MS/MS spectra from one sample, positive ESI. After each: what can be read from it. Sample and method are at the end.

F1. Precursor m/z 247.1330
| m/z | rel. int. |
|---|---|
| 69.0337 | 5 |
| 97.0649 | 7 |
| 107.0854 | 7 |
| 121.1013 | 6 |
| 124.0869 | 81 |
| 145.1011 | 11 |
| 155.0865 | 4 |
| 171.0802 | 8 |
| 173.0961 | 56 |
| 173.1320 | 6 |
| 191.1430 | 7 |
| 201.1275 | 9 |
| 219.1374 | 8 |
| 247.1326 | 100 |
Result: [M+H]+ of C15H18O3, probably Leucodin, CC1=CC(=O)C2=C(C)CCC3C(C)C(=O)OC3C12. RT = 4.2 min

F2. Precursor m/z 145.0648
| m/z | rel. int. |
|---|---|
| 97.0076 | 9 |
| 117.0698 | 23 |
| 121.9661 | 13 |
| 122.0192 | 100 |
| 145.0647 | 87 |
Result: Ion formula probably C10H9O+. This ion alone may not settle the call. Much of the strong signal is not assigned to this ion. RT = 4.3 min

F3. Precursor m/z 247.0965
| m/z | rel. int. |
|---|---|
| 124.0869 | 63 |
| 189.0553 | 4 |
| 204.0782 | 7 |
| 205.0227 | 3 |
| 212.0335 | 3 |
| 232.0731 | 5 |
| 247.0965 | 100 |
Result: Ion formula C14H15O4+; adduct and structure open. A better scan would help confirm this. RT = 4.4 min

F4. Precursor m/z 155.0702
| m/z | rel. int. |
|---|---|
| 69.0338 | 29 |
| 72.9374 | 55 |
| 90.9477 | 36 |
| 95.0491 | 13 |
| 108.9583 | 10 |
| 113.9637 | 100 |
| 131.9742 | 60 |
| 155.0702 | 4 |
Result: Ion formula C8H11O3+; adduct and structure open. A better scan would help confirm this. Much of the strong signal is not assigned to this ion. RT = 4.4 min

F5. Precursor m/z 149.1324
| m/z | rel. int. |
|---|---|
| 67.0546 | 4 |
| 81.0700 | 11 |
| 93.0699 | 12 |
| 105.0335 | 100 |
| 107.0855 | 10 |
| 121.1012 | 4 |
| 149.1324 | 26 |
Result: Ion formula C11H17+; adduct and structure open. RT = 4.4 min

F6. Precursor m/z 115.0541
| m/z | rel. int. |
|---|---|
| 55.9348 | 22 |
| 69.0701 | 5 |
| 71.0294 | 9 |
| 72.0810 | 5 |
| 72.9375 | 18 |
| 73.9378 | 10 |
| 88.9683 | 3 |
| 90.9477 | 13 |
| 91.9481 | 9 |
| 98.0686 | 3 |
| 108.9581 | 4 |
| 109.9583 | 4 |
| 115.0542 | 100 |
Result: Reads as inorganic or metal-containing ion. A better scan would help confirm this. RT = 4.4 min

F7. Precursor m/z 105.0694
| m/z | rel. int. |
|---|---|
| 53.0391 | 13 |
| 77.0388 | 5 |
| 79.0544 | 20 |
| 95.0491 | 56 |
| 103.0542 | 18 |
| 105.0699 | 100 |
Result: Ion formula C8H9+; adduct and structure open. RT = 4.4 min

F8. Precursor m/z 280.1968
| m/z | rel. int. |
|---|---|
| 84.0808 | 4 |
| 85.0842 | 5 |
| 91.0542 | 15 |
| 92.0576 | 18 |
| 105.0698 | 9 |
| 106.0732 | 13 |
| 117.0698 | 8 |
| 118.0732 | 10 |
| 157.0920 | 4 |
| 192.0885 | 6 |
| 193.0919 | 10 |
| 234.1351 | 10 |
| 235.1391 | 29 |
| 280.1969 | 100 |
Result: Neutral losses: C2H7N to 235.1391. RT = 4.5 min

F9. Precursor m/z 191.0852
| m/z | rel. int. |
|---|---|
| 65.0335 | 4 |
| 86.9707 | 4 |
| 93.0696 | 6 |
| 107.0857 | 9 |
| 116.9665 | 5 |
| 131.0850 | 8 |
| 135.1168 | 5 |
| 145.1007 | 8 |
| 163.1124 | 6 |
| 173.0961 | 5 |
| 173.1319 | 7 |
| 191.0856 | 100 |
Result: Ion formula probably C15H11+. May be an in-source fragment. RT = 4.5 min

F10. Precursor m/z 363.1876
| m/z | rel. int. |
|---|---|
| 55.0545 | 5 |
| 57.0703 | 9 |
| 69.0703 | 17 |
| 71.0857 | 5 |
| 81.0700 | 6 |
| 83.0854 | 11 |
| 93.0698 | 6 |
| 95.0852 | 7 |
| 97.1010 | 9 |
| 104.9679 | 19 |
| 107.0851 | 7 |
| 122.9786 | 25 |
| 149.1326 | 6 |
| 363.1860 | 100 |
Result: Small ions: 149.1326 C11H17+, 107.0851 C8H11+, 97.1010 C7H13+, 95.0852 C7H11+, 93.0698 C7H9+, 83.0854 C6H11+, 81.0700 C6H9+, 71.0857 C5H11+, 69.0703 C5H9+, 57.0703 C4H9+, 55.0545 C4H7+. RT = 4.7 min

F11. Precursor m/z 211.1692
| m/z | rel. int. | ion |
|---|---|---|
| 55.0547 | 44 | C4H7+ |
| 67.0545 | 46 | C5H7+ |
| 69.0701 | 37 | C5H9+ |
| 81.0336 | 34 | C5H5O+ |
| 81.0699 | 56 | C6H9+ |
| 83.0856 | 57 | C6H11+ |
| 93.0699 | 30 | C7H9+ |
| 95.0855 | 100 | C7H11+ |
| 97.1011 | 36 | C7H13+ |
| 109.1011 | 63 | C8H13+ |
| 119.0855 | 41 |  |
| 133.1011 | 40 | C10H13+ |
| 147.1166 | 24 | C11H15+ |
| 175.1479 | 64 | C13H19+ |
Result: Probably FA 13:1;O, C13H24O3, as [M+H-H2O]+. RT = 4.7 min

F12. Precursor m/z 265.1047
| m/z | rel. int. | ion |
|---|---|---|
| 67.0544 | 9 | C5H7+ |
| 71.0857 | 5 | C5H11+ |
| 81.0699 | 8 | C6H9+ |
| 83.0858 | 6 | C6H11+ |
| 99.9385 | 4 |  |
| 105.0696 | 6 | C8H9+ |
| 107.0855 | 5 | C8H11+ |
| 109.1013 | 9 | C8H13+ |
| 121.1015 | 10 | C9H13+ |
| 135.0802 | 6 | C9H11O+ |
| 163.1130 | 5 |  |
| 219.1754 | 5 |  |
| 247.1695 | 9 |  |
| 265.1046 | 100 | precursor |
Result: Ion C12H18NaO5+, likely [M+Na]+ of C12H18O5; structure open. A better scan would help confirm this. RT = 4.7 min

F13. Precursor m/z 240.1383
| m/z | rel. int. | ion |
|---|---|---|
| 91.0542 | 24 | C7H7+ benzyl/tropylium |
| 105.0699 | 100 | C8H9+ from *CCc1ccccc1 |
| 122.0964 | 62 | C8H12N+ from *NCCc1ccccc1 |
| 155.0852 | 5 | C12H11+ |
| 240.1382 | 31 | precursor |
Result: [M+H]+ of C16H17NO, probably 2-phenyl-N-(2-phenylethyl)acetamide, O=C(Cc1ccccc1)NCCc1ccccc1. Likely class: Benzene and substituted derivatives. RT = 4.8 min.
Chance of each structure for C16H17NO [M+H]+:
2-phenyl-N-(2-phenylethyl)acetamide, O=C(Cc1ccccc1)NCCc1ccccc1, p=0.72
none of these, p=0.28

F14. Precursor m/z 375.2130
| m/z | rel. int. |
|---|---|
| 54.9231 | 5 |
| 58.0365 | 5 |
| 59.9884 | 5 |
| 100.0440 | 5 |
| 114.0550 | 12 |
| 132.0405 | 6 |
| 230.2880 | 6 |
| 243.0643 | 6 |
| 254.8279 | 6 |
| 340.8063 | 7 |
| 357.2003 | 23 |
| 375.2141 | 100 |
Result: Ion formula probably C20H32NaO5+. A better scan would help confirm this. RT = 4.9 min

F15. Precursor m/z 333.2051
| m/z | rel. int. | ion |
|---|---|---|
| 67.0545 | 5 | C5H7+ |
| 81.0698 | 5 | C6H9+ |
| 95.0856 | 9 | C7H11+ |
| 109.1012 | 100 | C8H13+ |
| 135.0806 | 9 | C9H11O+ |
| 147.1167 | 5 | C11H15+ |
| 177.1274 | 13 | C12H17O+ |
| 191.1426 | 6 | C13H19O+ |
| 223.1328 | 6 | C13H19O3+ |
| 269.1896 | 5 | C19H25O+ |
| 277.2161 | 7 | C18H29O2+ |
| 287.2003 | 15 | C19H27O2+ |
| 305.2107 | 42 | C19H29O3+ |
| 333.2022 | 26 | precursor |
Result: Ion formula probably C20H29O4+. RT = 4.9 min

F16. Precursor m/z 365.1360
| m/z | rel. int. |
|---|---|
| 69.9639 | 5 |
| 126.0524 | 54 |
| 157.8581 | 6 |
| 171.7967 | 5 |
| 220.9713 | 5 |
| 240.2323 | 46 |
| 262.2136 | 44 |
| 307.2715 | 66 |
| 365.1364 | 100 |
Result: Ion formula C20H22NaO5+; adduct and structure open. This ion alone may not settle the call. RT = 4.9 min

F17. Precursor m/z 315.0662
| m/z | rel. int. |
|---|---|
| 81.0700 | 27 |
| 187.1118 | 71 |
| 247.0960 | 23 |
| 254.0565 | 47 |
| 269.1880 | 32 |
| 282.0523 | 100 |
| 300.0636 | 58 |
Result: Ion formula C15H16NaO4S+; adduct and structure open. This ion alone may not settle the call. RT = 5.0 min

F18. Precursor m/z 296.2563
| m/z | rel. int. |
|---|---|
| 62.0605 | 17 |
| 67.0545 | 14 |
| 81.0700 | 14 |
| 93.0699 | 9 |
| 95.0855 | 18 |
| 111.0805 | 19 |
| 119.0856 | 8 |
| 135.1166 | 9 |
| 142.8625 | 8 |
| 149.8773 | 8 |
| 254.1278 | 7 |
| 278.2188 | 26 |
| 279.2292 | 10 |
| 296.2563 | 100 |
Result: Neutral losses: NH3 to 279.2292. Small ions: 135.1166 C10H15+, 95.0855 C7H11+, 93.0699 C7H9+, 81.0700 C6H9+, 67.0545 C5H7+, 62.0605 C2H8NO+. RT = 5.1 min

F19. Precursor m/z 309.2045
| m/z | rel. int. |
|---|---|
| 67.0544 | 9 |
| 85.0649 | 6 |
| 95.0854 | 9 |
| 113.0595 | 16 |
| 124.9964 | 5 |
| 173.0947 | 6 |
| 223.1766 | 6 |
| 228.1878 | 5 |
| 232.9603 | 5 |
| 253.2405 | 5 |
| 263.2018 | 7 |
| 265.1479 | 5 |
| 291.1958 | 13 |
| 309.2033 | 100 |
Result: Small ions: 113.0595 C6H9O2+, 95.0854 C7H11+, 85.0649 C5H9O+, 67.0544 C5H7+. RT = 5.1 min

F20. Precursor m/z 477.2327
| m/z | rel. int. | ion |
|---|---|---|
| 59.0497 | 6 | C3H7O+ |
| 69.0338 | 100 | C4H5O+ |
| 83.0492 | 25 | C5H7O+ |
| 87.0440 | 20 | C4H7O2+ |
| 101.0596 | 20 | C5H9O2+ |
| 119.0702 | 9 | C5H11O3+ |
| 155.0703 | 20 | C8H11O3+ |
| 169.0859 | 9 | C9H13O3+ |
Result: Ion C22H37O11+, likely [M+H]+ of C22H36O11; structure open. RT = 5.2 min

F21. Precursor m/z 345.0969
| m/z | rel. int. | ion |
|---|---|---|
| 327.1876 | 4 |  |
| 329.0682 | 3 |  |
| 330.0733 | 67 | C17H14O7+• |
| 345.0968 | 100 | precursor |
Result: Tentatively Pachypodol, COc1cc(O)c2c(=O)c(OC)c(-c3ccc(O)c(OC)c3)oc2c1 or a related isomer (C18H16O7, [M+H]+). Likely class: Flavonoids. RT = 5.2 min.
Chance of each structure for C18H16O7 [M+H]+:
Cirsilineol, COc1cc(-c2cc(=O)c3c(O)c(OC)c(OC)cc3o2)ccc1O, p=0.28
Pachypodol, COc1cc(O)c2c(=O)c(OC)c(-c3ccc(O)c(OC)c3)oc2c1, p=0.06
Eupatorin, COc1ccc(-c2cc(=O)c3c(O)c(OC)c(OC)cc3o2)cc1O, p=0.05
Eupatilin, COc1ccc(-c2cc(=O)c3c(O)c(OC)c(O)cc3o2)cc1OC, p=0.05
Ayanin, COc1cc(O)c2c(=O)c(OC)c(-c3ccc(OC)c(O)c3)oc2c1, p=0.04
none of these, p=0.52

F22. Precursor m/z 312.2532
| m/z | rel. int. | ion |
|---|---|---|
| 62.0604 | 100 | C2H8NO+ |
| 81.0699 | 6 | C6H9+ |
| 95.0854 | 10 | C7H11+ |
| 107.0855 | 6 | C8H11+ |
| 109.1008 | 7 | C8H13+ |
| 125.0960 | 18 | C8H13O+ |
| 294.2126 | 6 |  |
| 294.2430 | 62 | C18H32NO2+ |
| 295.2266 | 11 | C18H31O3+ |
| 312.2537 | 28 | precursor |
Result: Tentatively the lipid NAE 16:2;O (C18H33NO3, [M+H]+). RT = 5.3 min

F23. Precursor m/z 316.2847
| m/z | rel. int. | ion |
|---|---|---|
| 57.0707 | 4 | C4H9+ |
| 60.0447 | 3 | C2H6NO+ |
| 87.0441 | 79 | C4H7O2+ |
| 88.0759 | 9 | C4H10NO+ |
| 102.0913 | 8 | C5H12NO+ |
| 106.8959 | 3 |  |
| 216.9865 | 4 |  |
| 230.2474 | 6 | C14H32NO+ |
| 256.2636 | 60 | C16H34NO+ |
| 316.2841 | 100 | precursor |
Result: Tentatively 2-[dodecyl(2-hydroxyethyl)amino]ethyl acetate, CCCCCCCCCCCCN(CCO)CCOC(C)=O or a related isomer (C18H37NO3, [M+H]+). RT = 5.4 min.
Chance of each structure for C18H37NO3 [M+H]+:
2-[dodecyl(2-hydroxyethyl)amino]ethyl acetate, CCCCCCCCCCCCN(CCO)CCOC(C)=O, p=0.35
none of these, p=0.65

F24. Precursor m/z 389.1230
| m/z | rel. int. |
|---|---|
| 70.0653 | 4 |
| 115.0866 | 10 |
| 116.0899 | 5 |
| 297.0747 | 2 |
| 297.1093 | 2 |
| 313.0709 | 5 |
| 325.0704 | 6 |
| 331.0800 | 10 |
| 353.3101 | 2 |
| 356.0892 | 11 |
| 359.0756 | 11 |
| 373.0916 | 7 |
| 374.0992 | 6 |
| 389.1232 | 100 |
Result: Small ions: 115.0866 C5H11N2O+, 70.0653 C4H8N+. Commonly read as 70.0653 (proline immonium), though other structures fit. RT = 5.5 min

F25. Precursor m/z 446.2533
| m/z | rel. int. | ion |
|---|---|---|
| 84.0594 | 4 |  |
| 107.0854 | 11 | C8H11+ |
| 119.0855 | 100 | C9H11+ |
| 135.0803 | 35 | C9H11O+ |
| 215.1485 | 5 |  |
| 237.2502 | 5 |  |
| 242.3038 | 5 |  |
| 247.9632 | 5 |  |
Result: Ion C25H36NO6+, likely [M+NH4]+ of C25H32O6; structure open. RT = 5.6 min.
Chance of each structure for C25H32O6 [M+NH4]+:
Cc1ccc(C2OC(C(O)CO)C3OC(c4ccc(C)c(C)c4)OC(C)C3O2)cc1C, p=0.13
Cc1ccc(C2OC3COC(c4ccc(C(C)C)cc4)OC3C(C(O)CO)O2)cc1C, p=0.09
Cc1ccc(C2OCC3OC(c4ccc(C(C)C)cc4)OC(C(O)CO)C3O2)cc1C, p=0.05
none of these, p=0.73

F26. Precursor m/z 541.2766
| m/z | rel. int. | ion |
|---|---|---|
| 57.0703 | 12 | C4H9+ |
| 69.0701 | 9 | C5H9+ |
| 71.0856 | 7 | C5H11+ |
| 81.0700 | 9 | C6H9+ |
| 83.0858 | 7 | C6H11+ |
| 85.1015 | 7 | C6H13+ |
| 95.0855 | 18 | C7H11+ |
| 97.1012 | 8 | C7H13+ |
| 98.9842 | 22 | H4O4P+ |
| 109.1011 | 9 | C8H13+ |
| 111.1171 | 7 | C8H15+ |
| 155.0103 | 100 | C3H8O5P+ |
| 299.2572 | 63 | C18H35O3+ |
| 365.0714 | 5 |  |
Result: Tentatively the lipid LPI 15:0 (C24H47O12P, [M+H-H2O]+). RT = 5.6 min

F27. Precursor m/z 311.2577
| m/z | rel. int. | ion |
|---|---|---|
| 55.0548 | 23 | C4H7+ |
| 57.0339 | 22 | C3H5O+ |
| 57.0704 | 15 | C4H9+ |
| 67.0546 | 22 | C5H7+ |
| 69.0702 | 53 | C5H9+ |
| 81.0701 | 37 | C6H9+ |
| 83.0857 | 36 | C6H11+ |
| 93.0700 | 18 | C7H9+ |
| 95.0855 | 38 | C7H11+ |
| 97.1012 | 26 | C7H13+ |
| 107.0855 | 18 | C8H11+ |
| 121.1012 | 22 | C9H13+ |
| 135.1167 | 24 | C10H15+ |
| 311.2574 | 100 | precursor |
Result: Ion C19H35O3+, likely [M+H-H2O]+ of C19H36O4; structure open. Likely class: Glycerolipids. RT = 5.7 min

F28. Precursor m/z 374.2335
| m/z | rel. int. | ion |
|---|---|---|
| 81.0700 | 8 | C6H9+ |
| 92.9134 | 6 |  |
| 95.0854 | 15 | C7H11+ |
| 97.1008 | 7 | C7H13+ |
| 104.9616 | 43 | H2NaO3S+ |
| 109.1011 | 10 | C8H13+ |
| 145.9884 | 29 | C2H5NNaO3S+ |
| 175.1470 | 6 |  |
| 262.2010 | 6 | C13H28NO4+ |
| 275.2337 | 10 |  |
| 339.1964 | 25 |  |
| 349.2052 | 7 |  |
| 356.2229 | 66 | C17H35NNaO3S+ |
| 374.2347 | 100 | precursor |
Result: Ion formula probably C17H37NNaO4S+. RT = 5.7 min

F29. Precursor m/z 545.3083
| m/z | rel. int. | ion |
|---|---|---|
| 57.0339 | 13 | C3H5O+ |
| 57.0704 | 22 | C4H9+ |
| 71.0858 | 36 | C5H11+ |
| 75.0443 | 100 | C3H7O2+ |
| 81.0337 | 21 | C5H5O+ |
| 85.1013 | 37 | C6H13+ |
| 98.9842 | 92 | H4O4P+ |
| 99.0442 | 10 | C5H7O2+ |
| 109.0284 | 52 | C6H5O2+ |
| 127.0390 | 15 | C6H7O3+ |
| 155.0101 | 13 | C3H8O5P+ |
| 163.0599 | 10 | C6H11O5+ |
| 261.0367 | 54 | C6H14O9P+ |
| 285.2791 | 23 | C18H37O2+ |
Result: Tentatively the lipid LPI O-15:0 (C24H49O11P, [M+H]+). RT = 5.7 min

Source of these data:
Source given for the study: environmental samples
MS platform: Q Exactive
Study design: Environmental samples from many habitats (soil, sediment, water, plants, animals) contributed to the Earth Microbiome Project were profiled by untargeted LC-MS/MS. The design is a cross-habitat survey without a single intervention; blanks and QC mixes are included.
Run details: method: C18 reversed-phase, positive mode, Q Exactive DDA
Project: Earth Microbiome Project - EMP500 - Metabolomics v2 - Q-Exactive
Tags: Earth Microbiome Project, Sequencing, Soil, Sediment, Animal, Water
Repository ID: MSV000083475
